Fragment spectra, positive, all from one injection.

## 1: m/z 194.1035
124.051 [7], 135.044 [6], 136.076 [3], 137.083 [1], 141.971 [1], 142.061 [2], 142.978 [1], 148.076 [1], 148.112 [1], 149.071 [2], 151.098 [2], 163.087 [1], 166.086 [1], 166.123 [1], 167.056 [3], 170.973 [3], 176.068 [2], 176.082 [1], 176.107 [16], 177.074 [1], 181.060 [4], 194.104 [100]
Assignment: Composition C8H12N5O+; not identified further. This scan alone may not settle the call. Retention 2.5 min.

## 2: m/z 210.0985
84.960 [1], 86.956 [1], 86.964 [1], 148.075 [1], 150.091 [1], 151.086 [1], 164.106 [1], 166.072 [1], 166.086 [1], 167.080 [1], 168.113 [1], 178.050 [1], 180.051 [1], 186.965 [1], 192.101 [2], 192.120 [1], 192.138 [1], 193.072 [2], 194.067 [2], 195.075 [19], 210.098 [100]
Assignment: Ion C8H12N5O2+, likely [M+H]+ of C8H11N5O2; structure open. (p = 0.79). Retention 2.1 min.
Structure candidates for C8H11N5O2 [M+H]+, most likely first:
  2-amino-6-methoxy-7,9-dimethylpurin-8-one, COc1nc(N)nc2c1n(C)c(=O)n2C 0.09
  8-hydroxy-6-imino-1,3,9-trimethylpurin-2-one, Cn1c(=N)c2nc(O)n(C)c2n(C)c1=O 0.05
  not listed 0.86
Fragment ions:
  180.051 C6H6N5O2+ (loss of C2H6)
  193.072 C8H9N4O2+ (loss of NH3)
  194.067 C7H8N5O2+ (loss of CH4)
  195.075 C7H9N5O2+•
  210.098 C8H12N5O2+ precursor

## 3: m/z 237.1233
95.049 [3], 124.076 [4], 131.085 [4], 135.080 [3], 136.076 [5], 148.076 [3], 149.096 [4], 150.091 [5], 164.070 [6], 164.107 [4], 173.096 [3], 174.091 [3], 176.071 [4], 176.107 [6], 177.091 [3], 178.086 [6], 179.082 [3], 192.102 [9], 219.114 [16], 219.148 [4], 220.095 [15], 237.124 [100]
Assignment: Composition C12H17N2O3+; not identified further. (p = 0.99). Retention 2.5 min.
Fragment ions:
  95.049 C6H7O+
  124.076 C7H10NO+
  131.085 C10H11+
  135.080 C9H11O+
  136.076 C8H10NO+
  148.076 C9H10NO+ (loss of C3H7NO2)
  149.096 C10H13O+ (loss of C2H4N2O2)
  150.091 C9H12NO+ (loss of C3H5NO2)
  164.070 C9H10NO2+ (loss of C3H7NO)
  164.107 C10H14NO+ (loss of C2H3NO2)
  174.091 C11H12NO+ (loss of CH5NO2)
  176.071 C10H10NO2+ (loss of C2H7NO)
  176.107 C11H14NO+ (loss of CH3NO2)
  177.091 C11H13O2+ (loss of CH4N2O)
  178.086 C10H12NO2+ (loss of C2H5NO)
  179.082 C9H11N2O2+ (loss of C3H6O)
  192.102 C11H14NO2+ (loss of CH3NO)
  237.124 C12H17N2O3+ precursor

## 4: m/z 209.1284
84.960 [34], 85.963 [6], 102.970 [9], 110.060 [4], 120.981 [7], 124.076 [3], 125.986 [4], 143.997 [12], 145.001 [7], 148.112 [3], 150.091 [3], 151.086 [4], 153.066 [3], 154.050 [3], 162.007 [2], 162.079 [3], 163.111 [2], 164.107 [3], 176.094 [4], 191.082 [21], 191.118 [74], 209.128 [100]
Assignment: Tentative composition C11H17N2O2+. Retention 2.3 min.

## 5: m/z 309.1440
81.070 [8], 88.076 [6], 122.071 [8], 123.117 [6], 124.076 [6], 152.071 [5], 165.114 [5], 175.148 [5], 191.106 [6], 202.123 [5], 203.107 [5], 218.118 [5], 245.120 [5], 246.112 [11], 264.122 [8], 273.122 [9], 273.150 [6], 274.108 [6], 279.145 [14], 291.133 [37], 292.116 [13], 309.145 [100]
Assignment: Tentative composition C15H21N2O5+. (p = 0.67). Retention 2.4 min.
Fragment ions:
  81.070 C6H9+
  88.076 C4H10NO+
  123.117 C9H15+
  124.076 C7H10NO+
  152.071 C8H10NO2+
  175.148 C13H19+
  191.106 C12H15O2+
  202.123 C13H16NO+
  203.107 C13H15O2+
  218.118 C13H16NO2+ (loss of C2H5NO3)
  246.112 C14H16NO3+ (loss of CH5NO2)
  264.122 C14H18NO4+ (loss of CH3NO)
  274.108 C15H16NO4+ (loss of H2O + NH3)
  291.133 C15H19N2O4+ (loss of H2O)
  309.145 C15H21N2O5+ precursor

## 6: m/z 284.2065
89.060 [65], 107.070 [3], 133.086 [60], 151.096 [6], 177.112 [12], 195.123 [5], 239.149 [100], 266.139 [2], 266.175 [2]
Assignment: Tentatively 3,6,9,12,15-Pentaoxaheptadecan-1-ol, CCOCCOCCOCCOCCOCCO (C12H26O6, [M+NH4]+). Class: Organooxygen compounds. (p = 0.55). Retention 2.4 min.
Structure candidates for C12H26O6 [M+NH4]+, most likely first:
  3,6,9,12,15-Pentaoxaheptadecan-1-ol, CCOCCOCCOCCOCCOCCO 0.55
  not listed 0.45
Fragment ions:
  89.060 C4H9O2+
  133.086 C6H13O3+
  151.096 C6H15O4+
  195.123 C8H19O5+ (loss of C4H11NO)
  239.149 C10H23O6+ (loss of C2H7N)

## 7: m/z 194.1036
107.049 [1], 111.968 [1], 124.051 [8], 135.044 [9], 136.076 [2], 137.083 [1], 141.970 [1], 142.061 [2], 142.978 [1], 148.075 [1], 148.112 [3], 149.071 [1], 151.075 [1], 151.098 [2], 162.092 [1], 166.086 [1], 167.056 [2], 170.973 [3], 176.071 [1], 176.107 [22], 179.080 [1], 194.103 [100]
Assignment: Composition C8H12N5O+; not identified further. This scan alone may not settle the call. Retention 2.3 min.

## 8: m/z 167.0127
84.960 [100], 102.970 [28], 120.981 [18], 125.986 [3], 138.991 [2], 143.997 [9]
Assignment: Reads as inorganic or metal-containing ion. (p = 0.80). Retention 2.2 min.

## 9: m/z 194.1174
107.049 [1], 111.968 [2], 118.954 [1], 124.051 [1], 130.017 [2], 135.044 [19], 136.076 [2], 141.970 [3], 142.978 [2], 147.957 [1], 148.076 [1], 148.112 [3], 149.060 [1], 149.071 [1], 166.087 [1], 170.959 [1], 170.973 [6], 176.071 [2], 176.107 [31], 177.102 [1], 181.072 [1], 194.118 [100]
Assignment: Ion C11H16NO2+, likely [M+H]+ of C11H15NO2; structure open. (p = 0.88). Retention 2.2 min.
Fragment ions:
  107.049 C7H7O+ (loss of C4H9NO)
  135.044 C8H7O2+ (loss of C3H9N)
  136.076 C8H10NO+ (loss of C3H6O)
  148.076 C9H10NO+ (loss of C2H6O)
  148.112 C10H14N+ (loss of CH2O2)
  176.107 C11H14NO+ (loss of H2O)
  194.118 C11H16NO2+ precursor

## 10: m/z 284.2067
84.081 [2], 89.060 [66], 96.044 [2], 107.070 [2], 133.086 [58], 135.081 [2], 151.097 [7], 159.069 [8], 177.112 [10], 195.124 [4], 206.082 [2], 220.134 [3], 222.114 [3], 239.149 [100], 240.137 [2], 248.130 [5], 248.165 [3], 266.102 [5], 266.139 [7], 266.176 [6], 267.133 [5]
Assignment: Tentatively 3,6,9,12,15-Pentaoxaheptadecan-1-ol, CCOCCOCCOCCOCCOCCO (C12H26O6, [M+NH4]+). Class: Organooxygen compounds. (p = 0.53). Retention 2.2 min.
Structure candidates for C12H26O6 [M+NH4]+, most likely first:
  3,6,9,12,15-Pentaoxaheptadecan-1-ol, CCOCCOCCOCCOCCOCCO 0.53
  not listed 0.47
Fragment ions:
  89.060 C4H9O2+
  133.086 C6H13O3+
  151.097 C6H15O4+
  239.149 C10H23O6+ (loss of C2H7N)

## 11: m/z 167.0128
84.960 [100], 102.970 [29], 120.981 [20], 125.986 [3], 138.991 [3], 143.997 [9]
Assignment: Reads as inorganic or metal-containing ion. (p = 0.80). Retention 2.3 min.

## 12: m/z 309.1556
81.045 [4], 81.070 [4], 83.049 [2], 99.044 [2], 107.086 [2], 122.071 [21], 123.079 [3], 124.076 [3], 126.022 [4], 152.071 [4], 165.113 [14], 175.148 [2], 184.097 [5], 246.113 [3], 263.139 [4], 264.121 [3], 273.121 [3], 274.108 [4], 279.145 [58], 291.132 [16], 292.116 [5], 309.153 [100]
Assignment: Mass differences fit CH2O to 279.145. Low-mass fragments fit 165.113 C8H13N4+, 152.071 C8H10NO2+, 124.076 C7H10NO+, 122.071 C6H8N3+, 81.070 C6H9+, 81.045 C4H5N2+. Candidate ion formulas, none certain: C14H21N4O4+ 0.28. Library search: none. Retention 2.3 min.

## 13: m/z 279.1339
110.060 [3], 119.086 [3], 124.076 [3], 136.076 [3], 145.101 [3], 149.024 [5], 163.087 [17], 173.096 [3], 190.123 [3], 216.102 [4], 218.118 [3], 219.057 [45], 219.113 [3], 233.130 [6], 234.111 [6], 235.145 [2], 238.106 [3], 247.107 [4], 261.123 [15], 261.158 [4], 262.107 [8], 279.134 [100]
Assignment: Composition C14H19N2O4+; not identified further. This scan alone may not settle the call. Retention 2.5 min.

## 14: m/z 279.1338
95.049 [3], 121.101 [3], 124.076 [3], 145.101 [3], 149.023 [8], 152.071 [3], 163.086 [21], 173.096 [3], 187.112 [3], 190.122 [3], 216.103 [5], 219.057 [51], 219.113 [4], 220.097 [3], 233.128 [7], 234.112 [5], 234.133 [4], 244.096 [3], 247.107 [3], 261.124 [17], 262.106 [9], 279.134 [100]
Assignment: Composition C14H19N2O4+; not identified further. This scan alone may not settle the call. Retention 2.4 min.

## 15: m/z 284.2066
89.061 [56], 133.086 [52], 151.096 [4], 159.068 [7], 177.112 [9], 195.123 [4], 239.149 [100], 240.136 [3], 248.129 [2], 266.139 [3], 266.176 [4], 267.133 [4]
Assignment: Tentative composition C12H30NO6+. This scan alone may not settle the call. (p = 0.75). Retention 2.3 min.
Fragment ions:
  133.086 C6H13O3+
  151.096 C6H15O4+
  195.123 C8H19O5+ (loss of C4H11NO)
  239.149 C10H23O6+ (loss of C2H7N)

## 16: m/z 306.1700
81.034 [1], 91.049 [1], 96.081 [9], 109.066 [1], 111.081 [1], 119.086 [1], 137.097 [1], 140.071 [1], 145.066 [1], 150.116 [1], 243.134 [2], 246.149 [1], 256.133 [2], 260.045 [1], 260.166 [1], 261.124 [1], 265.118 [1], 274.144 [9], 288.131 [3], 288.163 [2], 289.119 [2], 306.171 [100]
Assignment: Tentative composition C17H24NO4+. (p = 0.70). Retention 2.2 min.
Fragment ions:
  81.034 C5H5O+
  96.081 C6H10N+
  109.066 C7H9O+
  111.081 C7H11O+
  119.086 C9H11+
  137.097 C9H13O+
  140.071 C7H10NO2+
  145.066 C10H9O+
  246.149 C15H20NO2+ (loss of C2H4O2)
  256.133 C16H18NO2+ (loss of CH6O2)
  274.144 C16H20NO3+ (loss of CH4O)
  306.171 C17H24NO4+ precursor

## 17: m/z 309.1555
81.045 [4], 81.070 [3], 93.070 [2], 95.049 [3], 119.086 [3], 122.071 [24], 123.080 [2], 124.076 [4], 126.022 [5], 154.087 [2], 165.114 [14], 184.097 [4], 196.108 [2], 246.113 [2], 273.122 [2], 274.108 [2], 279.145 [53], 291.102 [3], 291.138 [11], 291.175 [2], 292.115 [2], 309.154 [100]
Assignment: Tentative composition C14H21N4O4+. This scan alone may not settle the call. (p = 0.81). Retention 2.1 min.
Fragment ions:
  81.045 C4H5N2+
  81.070 C6H9+
  95.049 C6H7O+
  119.086 C9H11+
  122.071 C6H8N3+
  123.080 C8H11O+
  165.114 C8H13N4+
  184.097 C9H14NO3+
  279.145 C13H19N4O3+ (loss of CH2O)
  309.154 C14H21N4O4+ precursor

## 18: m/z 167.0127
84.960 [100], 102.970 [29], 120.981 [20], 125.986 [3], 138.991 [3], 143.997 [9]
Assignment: Reads as inorganic or metal-containing ion. (p = 0.80). Retention 2.5 min.

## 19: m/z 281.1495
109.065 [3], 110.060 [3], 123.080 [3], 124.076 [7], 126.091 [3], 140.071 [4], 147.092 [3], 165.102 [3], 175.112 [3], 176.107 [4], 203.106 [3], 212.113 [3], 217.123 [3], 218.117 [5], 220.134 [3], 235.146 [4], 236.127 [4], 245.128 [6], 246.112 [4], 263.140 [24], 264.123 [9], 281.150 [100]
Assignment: Composition C14H21N2O4+; not identified further. This scan alone may not settle the call. (p = 0.98). Retention 2.5 min.
Fragment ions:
  109.065 C7H9O+
  110.060 C6H8NO+
  123.080 C8H11O+
  124.076 C7H10NO+
  126.091 C7H12NO+
  140.071 C7H10NO2+
  147.092 C9H11N2+
  165.102 C9H13N2O+
  175.112 C12H15O+
  176.107 C11H14NO+
  203.106 C13H15O2+ (loss of CH6N2O2)
  218.117 C13H16NO2+ (loss of CH5NO2)
  220.134 C13H18NO2+ (loss of CH3NO2)
  245.128 C14H17N2O2+ (loss of 2 H2O)
  246.112 C14H16NO3+ (loss of H2O + NH3)
  263.140 C14H19N2O3+ (loss of H2O)
  264.123 C14H18NO4+ (loss of NH3)
  281.150 C14H21N2O4+ precursor

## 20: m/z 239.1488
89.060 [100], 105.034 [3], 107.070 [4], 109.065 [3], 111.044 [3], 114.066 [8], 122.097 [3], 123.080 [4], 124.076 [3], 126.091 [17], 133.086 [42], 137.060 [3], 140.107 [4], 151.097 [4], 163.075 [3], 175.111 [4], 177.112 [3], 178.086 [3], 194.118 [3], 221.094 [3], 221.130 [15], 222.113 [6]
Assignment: Low-mass fragments fit 133.086 C6H13O3+, 126.091 C7H12NO+, 114.066 C4H8N3O+, 89.060 C4H9O2+. Often a marker: 133.086 (polyethylene glycol unit), 89.060 (polyethylene glycol unit); isomers are possible. Formula: undetermined. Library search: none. Retention 2.2 min.

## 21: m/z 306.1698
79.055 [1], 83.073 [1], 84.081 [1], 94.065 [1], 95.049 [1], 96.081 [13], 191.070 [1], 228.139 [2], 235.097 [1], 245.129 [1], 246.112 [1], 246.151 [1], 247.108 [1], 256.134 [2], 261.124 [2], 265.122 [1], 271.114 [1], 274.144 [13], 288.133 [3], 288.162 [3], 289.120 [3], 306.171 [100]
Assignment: Tentative composition C17H24NO4+. (p = 0.70). Retention 2.3 min.
Fragment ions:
  79.055 C6H7+
  84.081 C5H10N+
  94.065 C6H8N+
  95.049 C6H7O+
  96.081 C6H10N+
  191.070 C11H11O3+
  228.139 C15H18NO+ (loss of C2H6O3)
  235.097 C13H15O4+ (loss of C4H9N)
  246.112 C14H16NO3+ (loss of C3H8O)
  256.134 C16H18NO2+ (loss of CH6O2)
  274.144 C16H20NO3+ (loss of CH4O)
  306.171 C17H24NO4+ precursor

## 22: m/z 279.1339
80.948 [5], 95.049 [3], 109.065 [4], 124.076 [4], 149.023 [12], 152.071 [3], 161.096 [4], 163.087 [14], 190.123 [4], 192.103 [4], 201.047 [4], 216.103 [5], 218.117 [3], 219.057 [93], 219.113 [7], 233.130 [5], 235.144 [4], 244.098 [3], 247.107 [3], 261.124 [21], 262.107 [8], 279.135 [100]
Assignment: Composition C14H19N2O4+; not identified further. This scan alone may not settle the call. Retention 2.3 min.

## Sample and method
Source given for the study: environmental samples
Instrument: Q Exactive
Preparation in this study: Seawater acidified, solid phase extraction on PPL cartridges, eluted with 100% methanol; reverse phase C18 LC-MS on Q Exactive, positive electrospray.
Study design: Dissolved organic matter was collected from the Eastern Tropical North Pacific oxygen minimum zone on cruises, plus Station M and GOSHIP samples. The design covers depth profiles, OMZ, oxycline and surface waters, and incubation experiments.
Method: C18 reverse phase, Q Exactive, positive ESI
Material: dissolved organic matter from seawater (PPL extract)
Setting: oxycline
Extract: solid phase extraction (PPL), methanol
Dataset: Lab ETNP 2017 and 2018
Keywords: DOM, marine metabolomes
